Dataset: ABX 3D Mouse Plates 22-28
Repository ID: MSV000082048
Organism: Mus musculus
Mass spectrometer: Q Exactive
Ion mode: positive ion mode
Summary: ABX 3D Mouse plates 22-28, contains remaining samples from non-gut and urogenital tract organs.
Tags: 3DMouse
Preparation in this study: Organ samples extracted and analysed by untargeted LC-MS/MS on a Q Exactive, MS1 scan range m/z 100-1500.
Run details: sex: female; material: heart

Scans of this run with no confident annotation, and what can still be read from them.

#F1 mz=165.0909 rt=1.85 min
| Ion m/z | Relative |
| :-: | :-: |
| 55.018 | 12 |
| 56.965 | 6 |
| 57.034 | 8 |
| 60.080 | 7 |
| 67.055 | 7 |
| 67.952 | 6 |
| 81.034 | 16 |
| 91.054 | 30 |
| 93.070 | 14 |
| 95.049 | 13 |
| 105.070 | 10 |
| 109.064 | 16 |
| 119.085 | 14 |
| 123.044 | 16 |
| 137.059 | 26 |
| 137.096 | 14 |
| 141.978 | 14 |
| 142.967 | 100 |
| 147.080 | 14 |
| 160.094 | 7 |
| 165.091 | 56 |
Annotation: Composition C10H13O2+; not identified further. (p = 1.00).
Fragment ions: 55.018 C3H3O+; 57.034 C3H5O+; 67.055 C5H7+; 81.034 C5H5O+; 91.054 C7H7+; 93.070 C7H9+; 95.049 C6H7O+; 105.070 C8H9+; 109.064 C7H9O+; 119.085 C9H11+; 123.044 C7H7O2+; 137.059 C8H9O2+; 137.096 C9H13O+; 147.080 C10H11O+; 165.091 precursor

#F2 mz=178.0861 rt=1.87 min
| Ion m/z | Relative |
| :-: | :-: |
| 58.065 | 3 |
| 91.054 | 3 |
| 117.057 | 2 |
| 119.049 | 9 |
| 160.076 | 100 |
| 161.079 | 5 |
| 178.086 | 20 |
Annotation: [M+H]+ of C10H11NO2, probably 5-Hydroxytryptophol, OCCc1c[nH]c2ccc(O)cc12. Likely class: Indoles and derivatives. (p = 0.78).
Ranked candidates for C10H11NO2 [M+H]+: 5-Hydroxytryptophol, OCCc1c[nH]c2ccc(O)cc12 0.78; not listed 0.22
Fragment ions: 119.049 C8H7O+; 160.076 C10H10NO+; 178.086 precursor

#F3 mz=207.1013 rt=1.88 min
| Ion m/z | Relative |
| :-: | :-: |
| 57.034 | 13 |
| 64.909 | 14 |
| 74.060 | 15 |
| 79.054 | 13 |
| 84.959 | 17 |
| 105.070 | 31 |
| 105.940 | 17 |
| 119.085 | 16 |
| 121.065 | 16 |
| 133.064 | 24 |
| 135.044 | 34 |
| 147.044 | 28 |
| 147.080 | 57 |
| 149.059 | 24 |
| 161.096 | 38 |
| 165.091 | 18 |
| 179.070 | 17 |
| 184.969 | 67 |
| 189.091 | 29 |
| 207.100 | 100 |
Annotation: Composition C12H15O3+; not identified further. (p = 0.99).
Fragment ions: 57.034 C3H5O+; 79.054 C6H7+; 105.070 C8H9+; 119.085 C9H11+; 121.065 C8H9O+; 133.064 C9H9O+; 135.044 C8H7O2+; 147.044 C9H7O2+; 147.080 C10H11O+; 149.059 C9H9O2+; 161.096 C11H13O+; 165.091 C10H13O2+; 179.070 C10H11O3+; 189.091 C12H13O2+; 207.100 precursor

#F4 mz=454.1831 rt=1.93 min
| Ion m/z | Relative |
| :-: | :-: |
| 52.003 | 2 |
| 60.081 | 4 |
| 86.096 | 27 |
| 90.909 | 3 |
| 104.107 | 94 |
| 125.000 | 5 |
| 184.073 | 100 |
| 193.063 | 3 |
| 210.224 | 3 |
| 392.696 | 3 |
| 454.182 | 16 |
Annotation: Ion formula probably C18H33NO10P+. (p = 0.59).
Fragment ions: 86.096 C5H12N+; 104.107 C5H14NO+; 125.000 C2H6O4P+; 184.073 C5H15NO4P+; 454.182 precursor

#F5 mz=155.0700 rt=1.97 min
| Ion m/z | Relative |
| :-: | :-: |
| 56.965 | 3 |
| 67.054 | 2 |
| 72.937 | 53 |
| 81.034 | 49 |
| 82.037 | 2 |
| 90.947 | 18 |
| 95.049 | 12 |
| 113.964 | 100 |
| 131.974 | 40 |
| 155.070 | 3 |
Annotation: Composition C8H11O3+; not identified further. Some main peaks are unassigned, so the spectrum may be mixed.

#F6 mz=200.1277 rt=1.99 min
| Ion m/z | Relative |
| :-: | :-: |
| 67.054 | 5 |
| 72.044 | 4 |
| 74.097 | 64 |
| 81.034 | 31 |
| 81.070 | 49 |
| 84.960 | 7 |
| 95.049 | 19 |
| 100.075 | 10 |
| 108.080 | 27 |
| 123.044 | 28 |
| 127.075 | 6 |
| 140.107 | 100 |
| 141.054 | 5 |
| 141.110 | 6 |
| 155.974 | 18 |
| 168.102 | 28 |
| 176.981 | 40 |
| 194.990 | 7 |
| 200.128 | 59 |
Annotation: Ion formula probably C10H18NO3+. (p = 0.80).
Fragment ions: 67.054 C5H7+; 72.044 C3H6NO+; 74.097 C4H12N+; 81.034 C5H5O+; 81.070 C6H9+; 95.049 C6H7O+; 100.075 C5H10NO+; 108.080 C7H10N+; 123.044 C7H7O2+; 127.075 C7H11O2+; 140.107 C8H14NO+; 141.054 C7H9O3+; 168.102 C9H14NO2+; 200.128 precursor

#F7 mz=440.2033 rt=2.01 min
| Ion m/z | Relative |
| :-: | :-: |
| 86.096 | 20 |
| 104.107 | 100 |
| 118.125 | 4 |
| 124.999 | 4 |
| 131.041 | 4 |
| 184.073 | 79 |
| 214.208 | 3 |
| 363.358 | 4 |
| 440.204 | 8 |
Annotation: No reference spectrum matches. No formula scored well. By mass alone: 104.107 C5H14NO+, 86.096 C5H12N+. Commonly read as 104.107 (choline), though other structures fit.

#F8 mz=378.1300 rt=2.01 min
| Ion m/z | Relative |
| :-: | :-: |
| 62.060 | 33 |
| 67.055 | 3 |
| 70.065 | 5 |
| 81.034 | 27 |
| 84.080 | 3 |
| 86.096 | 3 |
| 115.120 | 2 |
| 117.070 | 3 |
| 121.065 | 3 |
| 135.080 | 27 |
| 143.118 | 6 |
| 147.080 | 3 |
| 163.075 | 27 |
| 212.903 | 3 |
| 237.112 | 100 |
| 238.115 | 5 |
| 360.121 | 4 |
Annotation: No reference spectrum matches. Ranked ion formulas (unconfirmed): C20H21NNaO5+ (85% of fragment height); C17H20N3O7+ (90% of fragment height). Neutral losses: C2H8NO4P to 237.112. By mass alone: 143.118 C7H15N2O+, 135.080 C9H11O+, 81.034 C5H5O+, 62.060 C2H8NO+.

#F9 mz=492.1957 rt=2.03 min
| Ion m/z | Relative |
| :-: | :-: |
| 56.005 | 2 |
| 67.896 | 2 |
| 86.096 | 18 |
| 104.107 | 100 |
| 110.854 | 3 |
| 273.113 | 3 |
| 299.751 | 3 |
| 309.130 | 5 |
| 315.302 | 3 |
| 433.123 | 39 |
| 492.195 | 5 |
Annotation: C19H36NNaO10P+; most likely C19H36NO10P as [M+Na]+. No structure assigned. Likely class: Glycerophospholipids. Another ion of the same compound would help confirm this. (p = 0.78).
Fragment ions: 86.096 C5H12N+; 104.107 C5H14NO+; 309.130 C14H22NaO6+; 433.123 C16H27NaO10P+; 492.195 precursor

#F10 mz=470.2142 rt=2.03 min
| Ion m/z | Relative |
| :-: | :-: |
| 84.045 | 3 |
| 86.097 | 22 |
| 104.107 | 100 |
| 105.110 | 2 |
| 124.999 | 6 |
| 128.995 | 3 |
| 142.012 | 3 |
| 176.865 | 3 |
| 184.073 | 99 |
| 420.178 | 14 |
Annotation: C19H37NO10P+; most likely C19H36NO10P as [M+H]+. No structure assigned. Likely class: Glycerophospholipids. (p = 0.84).
Fragment ions: 86.097 C5H12N+; 104.107 C5H14NO+; 124.999 C2H6O4P+; 184.073 C5H15NO4P+; 420.178 C18H31NO8P+

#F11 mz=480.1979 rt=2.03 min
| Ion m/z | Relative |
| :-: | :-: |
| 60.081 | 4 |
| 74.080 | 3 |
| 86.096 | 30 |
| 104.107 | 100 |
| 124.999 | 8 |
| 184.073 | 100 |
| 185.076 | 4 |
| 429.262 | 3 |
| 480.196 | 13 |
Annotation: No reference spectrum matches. Ranked ion formulas (unconfirmed): C25H31NNaO7+ (85% of fragment height). The first would be C25H31NO7 as [M+Na]+. Assuming C25H31NNaO7+: peaks explained: 184.073 C10H11NNaO+, 104.107 C5H14NO+, 86.096 C5H12N+.

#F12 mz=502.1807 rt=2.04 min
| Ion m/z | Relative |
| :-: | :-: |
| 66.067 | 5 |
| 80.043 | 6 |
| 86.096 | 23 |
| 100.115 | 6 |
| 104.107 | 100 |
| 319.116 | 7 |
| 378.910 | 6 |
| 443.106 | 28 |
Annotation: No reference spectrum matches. No formula scored well. By mass alone: 104.107 C5H14NO+, 86.096 C5H12N+. Commonly read as 104.107 (choline), 86.096 (leucine or isoleucine immonium), though other structures fit.

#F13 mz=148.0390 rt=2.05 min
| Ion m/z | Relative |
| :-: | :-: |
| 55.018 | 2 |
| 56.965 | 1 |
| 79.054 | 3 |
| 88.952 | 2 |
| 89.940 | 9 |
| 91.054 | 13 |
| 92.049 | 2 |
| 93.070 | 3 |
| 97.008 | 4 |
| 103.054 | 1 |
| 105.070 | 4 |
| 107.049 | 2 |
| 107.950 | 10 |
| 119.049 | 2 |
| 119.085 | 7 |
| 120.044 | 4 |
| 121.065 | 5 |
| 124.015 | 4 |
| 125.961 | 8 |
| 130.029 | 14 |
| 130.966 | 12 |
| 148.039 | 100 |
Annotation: C8H6NO2+; most likely C8H5NO2 as [M+H]+. No structure assigned.

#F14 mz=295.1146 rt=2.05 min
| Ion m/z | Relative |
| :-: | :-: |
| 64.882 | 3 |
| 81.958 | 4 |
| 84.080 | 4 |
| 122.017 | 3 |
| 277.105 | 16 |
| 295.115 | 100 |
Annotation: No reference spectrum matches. No formula scored well. Neutral losses: H2O to 277.105. By mass alone: 84.080 C5H10N+. Commonly read as 84.080 (lysine or pipecolate immonium), though other structures fit.

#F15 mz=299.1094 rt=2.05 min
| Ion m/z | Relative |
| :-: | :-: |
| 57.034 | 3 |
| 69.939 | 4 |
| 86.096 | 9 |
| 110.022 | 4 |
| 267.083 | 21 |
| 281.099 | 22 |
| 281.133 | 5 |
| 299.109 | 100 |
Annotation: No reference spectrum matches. No formula scored well. Neutral losses: H2O to 281.099, CH4O to 267.083. By mass alone: 86.096 C5H12N+, 57.034 C3H5O+. Commonly read as 86.096 (leucine or isoleucine immonium), though other structures fit.

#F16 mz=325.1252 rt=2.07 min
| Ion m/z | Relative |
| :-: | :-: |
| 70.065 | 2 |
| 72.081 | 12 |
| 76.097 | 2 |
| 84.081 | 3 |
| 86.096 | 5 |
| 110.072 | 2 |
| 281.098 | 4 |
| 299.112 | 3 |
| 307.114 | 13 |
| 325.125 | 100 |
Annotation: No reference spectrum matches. No formula scored well. Neutral losses: H2O to 307.114. By mass alone: 86.096 C5H12N+, 84.081 C5H10N+, 72.081 C4H10N+, 70.065 C4H8N+. Commonly read as 86.096 (leucine or isoleucine immonium), 84.081 (lysine or pipecolate immonium), 70.065 (proline immonium), though other structures fit.

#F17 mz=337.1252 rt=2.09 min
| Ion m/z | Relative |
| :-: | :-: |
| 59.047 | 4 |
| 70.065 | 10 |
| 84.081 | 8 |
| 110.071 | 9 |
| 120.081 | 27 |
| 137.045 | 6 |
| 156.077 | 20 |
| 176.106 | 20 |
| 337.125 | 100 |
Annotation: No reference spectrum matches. Ranked ion formulas (unconfirmed): C13H17N6O5+ (92% of fragment height). By mass alone: 137.045 C5H5N4O+, 120.081 C8H10N+, 110.071 C5H8N3+, 84.081 C5H10N+, 70.065 C4H8N+. Commonly read as 120.081 (phenylalanine immonium), 110.071 (histidine immonium), 84.081 (lysine or pipecolate immonium), though other structures fit.

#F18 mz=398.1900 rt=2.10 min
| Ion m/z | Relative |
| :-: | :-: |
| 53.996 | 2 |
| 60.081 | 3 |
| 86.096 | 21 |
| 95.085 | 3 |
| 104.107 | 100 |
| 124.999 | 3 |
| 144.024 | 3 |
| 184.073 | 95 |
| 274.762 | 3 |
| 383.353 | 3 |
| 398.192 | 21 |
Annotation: Ion formula probably C16H33NO8P+. (p = 0.67).
Ranked candidates for C16H32NO8P [M+H]+: CCCC(=O)OCC(COP(=O)([O-])OCC[N+](C)(C)C)OC(=O)CCC 0.21; not listed 0.79
Fragment ions: 86.096 C5H12N+; 104.107 C5H14NO+; 184.073 C5H15NO4P+; 398.192 precursor

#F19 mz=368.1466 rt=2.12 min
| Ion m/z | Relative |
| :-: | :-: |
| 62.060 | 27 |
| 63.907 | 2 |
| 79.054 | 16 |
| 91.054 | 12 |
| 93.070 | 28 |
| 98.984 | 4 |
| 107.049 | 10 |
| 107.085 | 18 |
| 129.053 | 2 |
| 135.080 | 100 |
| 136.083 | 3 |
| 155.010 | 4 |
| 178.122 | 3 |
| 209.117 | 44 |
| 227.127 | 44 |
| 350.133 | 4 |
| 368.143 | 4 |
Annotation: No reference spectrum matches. Ranked ion formulas (unconfirmed): C14H27NO8P+ (89% of fragment height); C19H23NNaO5+ (89% of fragment height). Neutral losses: C2H8NO4P to 227.127. By mass alone: 135.080 C9H11O+, 107.085 C8H11+, 107.049 C7H7O+, 93.070 C7H9+, 91.054 C7H7+, 79.054 C6H7+, 62.060 C2H8NO+.

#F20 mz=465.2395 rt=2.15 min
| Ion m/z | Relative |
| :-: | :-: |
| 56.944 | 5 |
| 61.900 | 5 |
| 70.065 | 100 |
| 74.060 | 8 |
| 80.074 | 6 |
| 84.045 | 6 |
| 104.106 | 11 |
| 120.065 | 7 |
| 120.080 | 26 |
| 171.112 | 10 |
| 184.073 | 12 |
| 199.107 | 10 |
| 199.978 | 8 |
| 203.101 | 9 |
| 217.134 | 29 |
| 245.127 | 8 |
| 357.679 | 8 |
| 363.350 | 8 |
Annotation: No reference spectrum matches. No formula scored well. By mass alone: 171.112 C8H15N2O2+, 120.080 C8H10N+, 120.065 C4H10NO3+, 104.106 C5H14NO+, 84.045 C4H6NO+, 74.060 C3H8NO+, 70.065 C4H8N+. Commonly read as 120.080 (phenylalanine immonium), 70.065 (proline immonium), though other structures fit.

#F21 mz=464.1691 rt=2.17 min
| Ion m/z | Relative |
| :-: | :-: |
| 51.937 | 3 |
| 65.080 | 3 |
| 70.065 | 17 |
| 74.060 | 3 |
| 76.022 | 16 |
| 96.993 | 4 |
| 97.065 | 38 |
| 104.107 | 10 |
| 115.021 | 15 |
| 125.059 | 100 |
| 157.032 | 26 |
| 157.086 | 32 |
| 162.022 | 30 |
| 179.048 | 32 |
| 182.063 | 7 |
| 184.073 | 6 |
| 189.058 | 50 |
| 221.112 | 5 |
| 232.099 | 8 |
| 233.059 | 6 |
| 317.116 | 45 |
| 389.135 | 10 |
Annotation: Ion formula probably C18H30N3O9S+. (p = 0.59).
Fragment ions: 70.065 C4H8N+; 76.022 C2H6NS+; 97.065 C6H9O+; 104.107 C5H14NO+; 115.021 C5H7OS+; 125.059 C7H9O2+; 157.032 C7H9O2S+; 157.086 C8H13O3+; 162.022 C5H8NO3S+; 182.063 C9H12NOS+; 189.058 C8H13O3S+; 221.112 C8H17N2O5+; 317.116 C13H21N2O5S+

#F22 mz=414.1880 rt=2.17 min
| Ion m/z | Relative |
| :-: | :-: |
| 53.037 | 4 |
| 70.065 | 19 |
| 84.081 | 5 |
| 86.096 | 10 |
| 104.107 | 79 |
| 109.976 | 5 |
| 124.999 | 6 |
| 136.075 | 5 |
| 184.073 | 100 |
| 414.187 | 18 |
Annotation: Tentatively the lipid LPC 8:1;O2 (C16H32NO9P, [M+H]+). (p = 0.67).
Fragment ions: 70.065 C4H8N+; 84.081 C5H10N+; 86.096 C5H12N+; 104.107 C5H14NO+; 124.999 C2H6O4P+; 136.075 C8H10NO+; 184.073 C5H15NO4P+; 414.187 precursor
